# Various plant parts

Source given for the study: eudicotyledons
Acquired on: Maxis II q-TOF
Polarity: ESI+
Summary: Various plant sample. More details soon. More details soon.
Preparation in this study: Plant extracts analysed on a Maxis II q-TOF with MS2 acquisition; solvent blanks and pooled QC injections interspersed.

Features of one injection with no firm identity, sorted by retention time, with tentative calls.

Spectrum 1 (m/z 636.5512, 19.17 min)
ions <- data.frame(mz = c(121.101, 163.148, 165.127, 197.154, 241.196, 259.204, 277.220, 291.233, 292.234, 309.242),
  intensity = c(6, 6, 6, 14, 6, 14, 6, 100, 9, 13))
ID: Best ion formula, uncertain: C39H74NO5+. Estimated probability 0.63.
Peak formulas, by exact mass: 163.148 = C12H19+; 165.127 = C11H17O+; 197.154 = C12H21O2+; 241.196 = C18H25+; 259.204 = C18H27O+; 291.233 = C19H31O2+; 309.242 = C19H33O3+

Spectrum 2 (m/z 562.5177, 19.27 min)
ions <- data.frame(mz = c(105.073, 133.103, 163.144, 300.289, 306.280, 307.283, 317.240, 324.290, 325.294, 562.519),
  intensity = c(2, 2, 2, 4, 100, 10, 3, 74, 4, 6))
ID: Likely formula C36H67NO3 ([M+H]+, ion C36H68NO3+). Estimated probability 0.73.
Peak formulas, by exact mass: 306.280 = C20H36NO+; 324.290 = C20H38NO2+; 562.519 = C36H68NO3+ (precursor)
Possible structures for C36H67NO3 [M+H]+ (probability): 0.15 CCCCCC=CCC=CCCCCCCCC(=O)NCCOC(=O)CCCCCCCCCCCCCCC (in silico); 0.07 N-hexadecanoyl-N-(2-hydroxyethyl)octadeca-9,12-dienamide, CCCCCC=CCC=CCCCCCCCC(=O)N(CCO)C(=O)CCCCCCCCCCCCCCC; 0.06 2-(hexadecanoylamino)ethyl (9Z,12Z)-octadeca-9,12-dienoate, CCCCCC=CCC=CCCCCCCCC(=O)OCCNC(=O)CCCCCCCCCCCCCCC; 0.72 none of these

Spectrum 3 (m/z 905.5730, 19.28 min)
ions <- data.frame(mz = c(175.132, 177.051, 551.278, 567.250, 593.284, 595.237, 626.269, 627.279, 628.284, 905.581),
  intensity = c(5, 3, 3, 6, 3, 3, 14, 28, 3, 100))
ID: No confident formula. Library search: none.

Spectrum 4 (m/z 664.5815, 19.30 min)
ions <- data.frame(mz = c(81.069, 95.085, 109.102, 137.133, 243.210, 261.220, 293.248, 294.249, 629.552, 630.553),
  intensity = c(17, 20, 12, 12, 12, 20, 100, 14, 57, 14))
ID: Best ion formula, uncertain: C41H78NO5+.
Peak formulas, by exact mass: 81.069 = C6H9+; 95.085 = C7H11+; 109.102 = C8H13+; 137.133 = C10H17+; 243.210 = C18H27+; 261.220 = C18H29O+; 293.248 = C19H33O2+; 629.552 = C41H73O4+ (loss of H2O + NH3)

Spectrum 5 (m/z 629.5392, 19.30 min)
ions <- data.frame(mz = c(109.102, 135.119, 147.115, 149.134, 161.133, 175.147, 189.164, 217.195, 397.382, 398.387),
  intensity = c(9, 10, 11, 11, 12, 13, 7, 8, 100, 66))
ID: Small ions: 109.102 C8H13+. No confident formula. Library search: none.

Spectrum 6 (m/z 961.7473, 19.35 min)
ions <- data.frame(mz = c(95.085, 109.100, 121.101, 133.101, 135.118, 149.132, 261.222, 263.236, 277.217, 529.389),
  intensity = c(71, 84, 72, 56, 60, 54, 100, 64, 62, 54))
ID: Small ions: 149.132 C11H17+, 109.100 C8H13+, 95.085 C7H11+. No confident formula. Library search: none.

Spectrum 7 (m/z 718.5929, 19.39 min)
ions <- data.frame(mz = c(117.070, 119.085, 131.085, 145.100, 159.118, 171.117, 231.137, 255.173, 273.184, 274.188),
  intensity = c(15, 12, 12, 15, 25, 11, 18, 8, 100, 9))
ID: Best ion formula, uncertain: C44H80NO6+. Estimated probability 0.57.
Peak formulas, by exact mass: 117.070 = C9H9+; 119.085 = C9H11+; 131.085 = C10H11+; 171.117 = C13H15+; 231.137 = C15H19O2+; 255.173 = C18H23O+; 273.184 = C18H25O2+

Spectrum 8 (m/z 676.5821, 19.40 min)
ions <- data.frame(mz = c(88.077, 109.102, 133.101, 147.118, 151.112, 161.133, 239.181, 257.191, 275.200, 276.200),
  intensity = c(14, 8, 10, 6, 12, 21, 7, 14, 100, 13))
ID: Likely the lipid Cer 40:1;O4 (C40H79NO5, [M+Na]+). Another ion of the same compound would help confirm this. Estimated probability 0.86.
Peak formulas, by exact mass: 151.112 = C10H15O+; 275.200 = C18H27O2+

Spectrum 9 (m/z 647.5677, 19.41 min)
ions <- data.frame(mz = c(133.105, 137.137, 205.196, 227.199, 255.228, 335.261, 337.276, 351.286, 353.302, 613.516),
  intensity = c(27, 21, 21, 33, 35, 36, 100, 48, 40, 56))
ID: Best ion formula, uncertain: C40H75N2O4+.

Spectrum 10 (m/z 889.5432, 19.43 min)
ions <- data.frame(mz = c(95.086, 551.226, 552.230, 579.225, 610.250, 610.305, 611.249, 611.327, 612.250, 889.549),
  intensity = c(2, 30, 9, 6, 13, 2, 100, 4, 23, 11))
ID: Likely formula C54H72N4O7 ([M+H]+, ion C54H73N4O7+). Estimated probability 0.90.
Peak formulas, by exact mass: 551.226 = C32H31N4O5+; 579.225 = C33H31N4O6+; 610.250 = C35H36N3O7+; 611.249 = C34H35N4O7+; 889.549 = C54H73N4O7+ (precursor)

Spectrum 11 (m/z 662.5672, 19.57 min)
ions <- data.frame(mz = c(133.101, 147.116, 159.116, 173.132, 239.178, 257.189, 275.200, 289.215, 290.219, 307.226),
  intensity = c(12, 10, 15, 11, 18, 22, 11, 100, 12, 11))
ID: Best ion formula, uncertain: C41H76NO5+.
Peak formulas, by exact mass: 173.132 = C13H17+; 239.178 = C18H23+; 257.189 = C18H25O+; 275.200 = C18H27O2+; 289.215 = C19H29O2+; 307.226 = C19H31O3+

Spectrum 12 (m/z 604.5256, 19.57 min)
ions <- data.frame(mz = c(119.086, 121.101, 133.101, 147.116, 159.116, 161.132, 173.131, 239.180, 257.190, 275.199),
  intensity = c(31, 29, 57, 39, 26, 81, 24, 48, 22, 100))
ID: [M+NH4]+ of C38H66O4; a weak lead is CCC=CCC=CCC=CCC=CCCCCC(=O)OC(CCCCCC)CCCCCCCCCCCCC(=O)O or something close to it. Estimated probability 0.50.
Peak formulas, by exact mass: 119.086 = C9H11+; 173.131 = C13H17+; 239.180 = C18H23+; 257.190 = C18H25O+; 275.199 = C18H27O2+

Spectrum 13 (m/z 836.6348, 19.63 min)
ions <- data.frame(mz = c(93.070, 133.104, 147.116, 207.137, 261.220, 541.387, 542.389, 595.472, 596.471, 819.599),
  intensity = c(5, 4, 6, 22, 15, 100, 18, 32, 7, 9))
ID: Small ions: 93.070 C7H9+. No confident formula. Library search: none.

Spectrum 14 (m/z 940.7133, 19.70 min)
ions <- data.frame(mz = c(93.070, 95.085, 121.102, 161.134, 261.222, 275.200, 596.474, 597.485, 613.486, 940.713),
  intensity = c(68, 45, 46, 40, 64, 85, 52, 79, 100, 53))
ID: Small ions: 95.085 C7H11+, 93.070 C7H9+. No confident formula. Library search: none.

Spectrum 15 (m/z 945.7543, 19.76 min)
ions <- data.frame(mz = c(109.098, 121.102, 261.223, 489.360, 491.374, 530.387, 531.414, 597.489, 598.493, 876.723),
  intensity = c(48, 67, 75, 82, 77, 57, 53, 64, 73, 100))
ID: No confident formula. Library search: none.
